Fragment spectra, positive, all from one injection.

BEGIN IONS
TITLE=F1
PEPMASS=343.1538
164.078 15
163.075 100 C10H11O2+ loss of C10H12O3
106.037 2
105.033 29 C7H5O+
END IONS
[M+H]+ of C20H22O5; probably Di(propylene glycol) dibenzoate, CC(COCC(C)OC(=O)c1ccccc1)OC(=O)c1ccccc1 or a near isomer. Class: Benzene and substituted derivatives. Retention 6.0 min.
Ranked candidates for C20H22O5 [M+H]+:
  34% Di(propylene glycol) dibenzoate, CC(COCC(C)OC(=O)c1ccccc1)OC(=O)c1ccccc1
  11% 2-(2-benzoyloxypropoxy)propyl benzoate, CC(COC(=O)c1ccccc1)OCC(C)OC(=O)c1ccccc1
  10% 3-(3-benzoyloxypropoxy)propyl benzoate, O=C(OCCCOCCCOC(=O)c1ccccc1)c1ccccc1
  9% 2-(1-benzoyloxypropan-2-yloxy)propyl benzoate, CC(COC(=O)c1ccccc1)OC(C)COC(=O)c1ccccc1
  36% not listed

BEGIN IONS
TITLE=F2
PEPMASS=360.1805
301.111 2
215.022 1
197.012 1
164.079 10
163.075 100 C10H11O2+ loss of C10H15NO3
106.037 1
105.033 18 C7H5O+
END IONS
Tentatively Di(propylene glycol) dibenzoate, CC(COCC(C)OC(=O)c1ccccc1)OC(=O)c1ccccc1 (C20H22O5, [M+NH4]+). Class: Benzene and substituted derivatives. Retention 6.0 min.
Ranked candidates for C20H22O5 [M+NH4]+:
  51% Di(propylene glycol) dibenzoate, CC(COCC(C)OC(=O)c1ccccc1)OC(=O)c1ccccc1
  14% 2-(2-benzoyloxypropoxy)propyl benzoate, CC(COC(=O)c1ccccc1)OCC(C)OC(=O)c1ccccc1
  6% 2-(1-benzoyloxypropan-2-yloxy)propyl benzoate, CC(COC(=O)c1ccccc1)OC(C)COC(=O)c1ccccc1
  4% 3-(3-benzoyloxypropoxy)propyl benzoate, O=C(OCCCOCCCOC(=O)c1ccccc1)c1ccccc1
  25% not listed

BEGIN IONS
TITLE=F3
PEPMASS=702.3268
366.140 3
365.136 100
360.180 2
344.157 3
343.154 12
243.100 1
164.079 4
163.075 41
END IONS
The ion is C40H48NO10+. Another ion of the same compound would help confirm this. Retention 6.0 min.

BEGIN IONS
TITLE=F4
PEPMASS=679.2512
677.324 1
367.146 2
366.139 17
365.137 62
339.112 2
338.207 1
338.109 17
337.236 2
337.199 5
337.105 100 C18H18NaO5+
335.218 2
335.191 3
163.074 1
END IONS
C38H40NaO10+; most likely C19H20O5 as [2M+Na]+. No structure assigned. Another ion of the same compound would help confirm this. Retention 5.8 min.

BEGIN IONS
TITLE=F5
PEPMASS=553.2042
553.206 100 C28H34NaO10+ precursor
551.359 5
537.346 1
431.167 2
385.131 2
348.118 2
341.101 6 C19H17O6+
334.098 2
333.091 3
261.113 2
242.288 4
239.088 2
237.134 2
221.079 2
207.138 1
194.089 2
193.084 30 C9H14NaO3+
189.118 1
150.063 6
149.059 67 C9H9O2+
105.033 4 C7H5O+
89.059 3
END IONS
Tentatively bis[2-(2-benzoyloxyethoxy)ethyl] hexanedioate, O=C(CCCCC(=O)OCCOCCOC(=O)c1ccccc1)OCCOCCOC(=O)c1ccccc1 (C28H34O10, [M+Na]+). Retention 5.9 min.
Ranked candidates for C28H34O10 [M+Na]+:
  51% bis[2-(2-benzoyloxyethoxy)ethyl] hexanedioate, O=C(CCCCC(=O)OCCOCCOC(=O)c1ccccc1)OCCOCCOC(=O)c1ccccc1
  49% not listed

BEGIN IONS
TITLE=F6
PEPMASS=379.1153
379.116 84 C20H20NaO6+ precursor
377.315 2
377.230 1
377.193 2
367.209 2
363.287 1
359.196 1
299.212 2
253.026 1
201.046 1
172.058 1
166.119 1
165.080 1
164.079 11
163.075 100 C10H11O2+
154.080 1
111.119 1
111.080 1
105.054 1
105.032 18 C7H5O+
END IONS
Best ion formula, uncertain: C20H20NaO6+. This scan alone may not settle the call. Retention 5.9 min.

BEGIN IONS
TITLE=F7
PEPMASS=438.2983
438.297 100 C21H45NO6P+ precursor
423.331 5
420.284 6
395.261 6
364.261 4 C18H39NO4P+ loss of C3H6O2
318.201 4
295.078 6
284.293 9
267.288 14
266.285 41 C18H36N+ loss of C3H9O6P
253.086 5
180.998 3
163.133 10 C8H19O3+
163.074 4
157.085 4 C8H13O3+
155.071 9
155.009 8 C3H8O5P+
149.060 4 C9H9O2+
145.122 7 C8H17O2+
111.117 4 C8H15+
89.060 6
83.086 3 C6H11+
END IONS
Likely the lipid LPE O-16:1 (C21H44NO6P, [M+H]+). Retention 5.9 min.

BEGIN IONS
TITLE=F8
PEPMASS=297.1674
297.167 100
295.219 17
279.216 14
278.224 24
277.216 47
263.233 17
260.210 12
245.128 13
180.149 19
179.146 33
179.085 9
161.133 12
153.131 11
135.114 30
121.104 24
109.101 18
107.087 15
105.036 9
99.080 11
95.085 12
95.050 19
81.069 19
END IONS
Best ion formula, uncertain: C14H26NaO5+. The call may need more than this one scan. Retention 5.9 min.

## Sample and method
Species: Homo sapiens
Acquired on: maXis
Preparation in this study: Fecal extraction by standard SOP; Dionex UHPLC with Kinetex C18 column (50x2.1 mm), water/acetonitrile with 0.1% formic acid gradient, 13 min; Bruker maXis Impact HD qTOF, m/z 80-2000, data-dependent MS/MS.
Material: feces
Dataset: Danone fermentation study
Accession: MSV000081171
